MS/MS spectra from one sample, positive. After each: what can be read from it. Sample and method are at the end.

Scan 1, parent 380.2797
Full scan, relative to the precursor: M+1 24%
102.128 / 100% "C6H16N+"
Assignment: Best ion formula, uncertain: C22H38NO4+. A better scan would help confirm this. Confidence 0.90. It comes off at 676 s. Collision energy 22.5.

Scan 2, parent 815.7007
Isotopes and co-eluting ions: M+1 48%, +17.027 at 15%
184.073 / 100% "C5H15NO4P+"
Assignment: Ion C47H96N2O6P+, likely [M+H]+ of C47H95N2O6P; structure open. Likely class: Sphingolipids. Confidence 0.83. It comes off at 685 s. Collision energy 22.5.

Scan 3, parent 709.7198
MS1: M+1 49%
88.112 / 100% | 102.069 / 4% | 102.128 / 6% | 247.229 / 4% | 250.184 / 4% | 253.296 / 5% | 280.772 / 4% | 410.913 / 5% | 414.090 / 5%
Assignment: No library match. Tentative formulas, best first: C45H93N2O3+, score 0.24. Small ions: 102.128 C6H16N+, 88.112 C5H14N+. It comes off at 693 s. Collision energy 22.5.

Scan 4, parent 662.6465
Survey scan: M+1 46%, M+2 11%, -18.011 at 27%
266.284 / 7% "C18H36N+" | 278.284 / 100% "C19H36N+" | 296.295 / 11% "C19H38NO+" | 626.623 / 6% "C43H80NO+" | 644.635 / 17% "C43H82NO2+"
Assignment: A weak lead: Cer 43:2;O2, C43H83NO3, [M+H]+. Confidence 0.51. It comes off at 696 s. Collision energy 22.5.

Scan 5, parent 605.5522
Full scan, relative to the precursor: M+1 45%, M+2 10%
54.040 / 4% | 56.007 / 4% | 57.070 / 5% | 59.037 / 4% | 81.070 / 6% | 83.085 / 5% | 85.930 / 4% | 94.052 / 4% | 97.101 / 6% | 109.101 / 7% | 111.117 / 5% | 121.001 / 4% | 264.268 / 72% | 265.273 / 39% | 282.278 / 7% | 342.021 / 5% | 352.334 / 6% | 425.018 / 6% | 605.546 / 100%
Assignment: The ion is C39H73O4+. A better scan would help confirm this. Much of the strong signal is not assigned to this ion. It comes off at 681 s. Collision energy 22.5.

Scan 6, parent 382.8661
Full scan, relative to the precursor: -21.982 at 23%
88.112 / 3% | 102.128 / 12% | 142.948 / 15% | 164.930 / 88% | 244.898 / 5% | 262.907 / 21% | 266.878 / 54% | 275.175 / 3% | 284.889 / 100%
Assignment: Reads as inorganic or metal-containing ion. Confidence 0.80. It comes off at 678 s. Collision energy 22.5.

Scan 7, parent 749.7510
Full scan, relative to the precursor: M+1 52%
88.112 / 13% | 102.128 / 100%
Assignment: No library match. Tentative formulas, best first: C48H97N2O3+, score 0.27. Small ions: 102.128 C6H16N+, 88.112 C5H14N+. It comes off at 692 s. Collision energy 22.5.

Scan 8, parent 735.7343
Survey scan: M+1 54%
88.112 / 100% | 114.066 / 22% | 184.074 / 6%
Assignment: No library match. Tentative formulas, best first: C47H95N2O3+, score 0.19. Small ions: 88.112 C5H14N+. It comes off at 690 s. Collision energy 22.5.

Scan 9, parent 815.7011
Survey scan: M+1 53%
184.073 / 100% "C5H15NO4P+"
Assignment: Ion C47H96N2O6P+, likely [M+H]+ of C47H95N2O6P; structure open. Confidence 0.90. It comes off at 677 s. Collision energy 22.5.

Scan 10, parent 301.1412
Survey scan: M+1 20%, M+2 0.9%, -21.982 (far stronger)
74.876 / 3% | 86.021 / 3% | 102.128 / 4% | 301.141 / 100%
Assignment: The ion is C16H22NaO4+. This ion alone may not settle the call. It comes off at 686 s. Collision energy 22.5.

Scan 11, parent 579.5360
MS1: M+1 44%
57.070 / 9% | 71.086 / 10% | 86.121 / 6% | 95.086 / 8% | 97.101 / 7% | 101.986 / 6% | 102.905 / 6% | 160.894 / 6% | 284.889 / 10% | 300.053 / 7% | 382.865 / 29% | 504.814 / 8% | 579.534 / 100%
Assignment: The ion is C37H71O4+. A better scan would help confirm this. It comes off at 680 s. Collision energy 22.5.

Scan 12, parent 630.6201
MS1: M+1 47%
55.018 / 3% | 57.070 / 3% | 71.086 / 4% | 89.006 / 3% | 143.016 / 41% | 161.026 / 4% | 250.253 / 5% "C17H32N+" | 262.253 / 100% "C18H32N+" | 264.269 / 12% "C18H34N+" | 280.264 / 19% "C18H34NO+" | 413.308 / 4% | 630.622 / 17% "precursor"
Assignment: A weak lead: Cer 42:2;O2, C42H81NO3, [M+H-H2O]+. Confidence 0.66. It comes off at 695 s. Collision energy 22.5.

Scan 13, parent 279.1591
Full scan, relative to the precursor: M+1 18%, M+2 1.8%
149.023 / 100% "C8H5O3+" | 205.086 / 4%
Assignment: Ion C16H23O4+, likely [M+H]+ of C16H22O4; structure open. Likely class: Benzene and substituted derivatives. Confidence 0.77. It comes off at 674 s. Collision energy 22.5.
Ranked candidates for C16H22O4 [M+H]+: Dibutyl phthalate, CCCCOC(=O)c1ccccc1C(=O)OCCCC: 44%; Diisobutyl phthalate, CC(C)COC(=O)c1ccccc1C(=O)OCC(C)C: 9%; Butyl isobutyl phthalate, CCCCOC(=O)c1ccccc1C(=O)OCC(C)C: 7%; Octyl hydrogen phthalate, CCCCCCCCOC(=O)c1ccccc1C(=O)O: 6%; other: 34%

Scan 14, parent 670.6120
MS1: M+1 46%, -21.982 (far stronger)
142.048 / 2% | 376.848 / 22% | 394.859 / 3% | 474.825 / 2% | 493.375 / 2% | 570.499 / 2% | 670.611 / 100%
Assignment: The ion is C42H81NNaO3+. This ion alone may not settle the call. It comes off at 692 s. Collision energy 22.5.

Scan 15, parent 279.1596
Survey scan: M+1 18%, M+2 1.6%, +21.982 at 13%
57.070 / 3% | 149.023 / 100% "C8H5O3+" | 205.086 / 4%
Assignment: Ion C16H23O4+, likely [M+H]+ of C16H22O4; structure open. Likely class: Benzene and substituted derivatives. Confidence 0.77. It comes off at 682 s. Collision energy 22.5.
Ranked candidates for C16H22O4 [M+H]+: Dibutyl phthalate, CCCCOC(=O)c1ccccc1C(=O)OCCCC: 44%; Diisobutyl phthalate, CC(C)COC(=O)c1ccccc1C(=O)OCC(C)C: 8%; Butyl isobutyl phthalate, CCCCOC(=O)c1ccccc1C(=O)OCC(C)C: 6%; Octyl hydrogen phthalate, CCCCCCCCOC(=O)c1ccccc1C(=O)O: 5%; other: 37%

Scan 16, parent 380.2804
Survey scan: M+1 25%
102.128 / 100% "C6H16N+"
Assignment: Best ion formula, uncertain: C22H38NO4+. Confidence 0.50. It comes off at 693 s. Collision energy 22.5.

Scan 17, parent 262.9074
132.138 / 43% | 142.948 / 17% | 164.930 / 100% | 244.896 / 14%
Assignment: Reads as inorganic or metal-containing ion. Confidence 0.80. It comes off at 680 s. Collision energy 22.5.

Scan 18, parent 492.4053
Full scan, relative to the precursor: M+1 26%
88.112 / 3% | 102.128 / 100% "C6H16N+"
Assignment: Best ion formula, uncertain: C30H54NO4+. A better scan would help confirm this. Confidence 0.71. It comes off at 686 s. Collision energy 22.5.

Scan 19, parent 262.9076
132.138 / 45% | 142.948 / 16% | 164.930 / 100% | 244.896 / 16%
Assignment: Reads as inorganic or metal-containing ion. Confidence 0.80. It comes off at 696 s. Collision energy 22.5.

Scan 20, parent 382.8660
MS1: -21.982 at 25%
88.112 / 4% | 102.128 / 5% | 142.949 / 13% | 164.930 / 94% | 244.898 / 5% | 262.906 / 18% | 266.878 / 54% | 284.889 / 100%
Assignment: Reads as inorganic or metal-containing ion. Confidence 0.80. It comes off at 686 s. Collision energy 22.5.

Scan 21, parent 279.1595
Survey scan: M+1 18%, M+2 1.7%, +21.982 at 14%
57.070 / 3% | 149.023 / 100% "C8H5O3+" | 205.086 / 3%
Assignment: Ion C16H23O4+, likely [M+H]+ of C16H22O4; structure open. Likely class: Benzene and substituted derivatives. Confidence 0.77. It comes off at 697 s. Collision energy 22.5.
Ranked candidates for C16H22O4 [M+H]+: Dibutyl phthalate, CCCCOC(=O)c1ccccc1C(=O)OCCCC: 44%; Diisobutyl phthalate, CC(C)COC(=O)c1ccccc1C(=O)OCC(C)C: 8%; Butyl isobutyl phthalate, CCCCOC(=O)c1ccccc1C(=O)OCC(C)C: 6%; Octyl hydrogen phthalate, CCCCCCCCOC(=O)c1ccccc1C(=O)O: 5%; other: 37%

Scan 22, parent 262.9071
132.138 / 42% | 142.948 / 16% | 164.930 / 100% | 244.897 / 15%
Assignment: Reads as inorganic or metal-containing ion. Confidence 0.80. It comes off at 688 s. Collision energy 22.5.

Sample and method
Organism or sample type: Homo sapiens
Mass spectrometer: Thermo Q Exactive Orbitrap
Study design: Monophasic lipid extraction was characterised in HepG2 cancer cells. Cells were treated with a desaturase inhibitor for 24 h and compared with untreated controls to see changes in lipid families.
Material: HepG2 cells
Strain: HepG2
Time: 24 h
Treatment: desaturase inhibitor
Method: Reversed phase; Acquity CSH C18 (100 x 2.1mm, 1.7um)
Data set: Monophasic lipidomics extraction in cancer cell line
Repository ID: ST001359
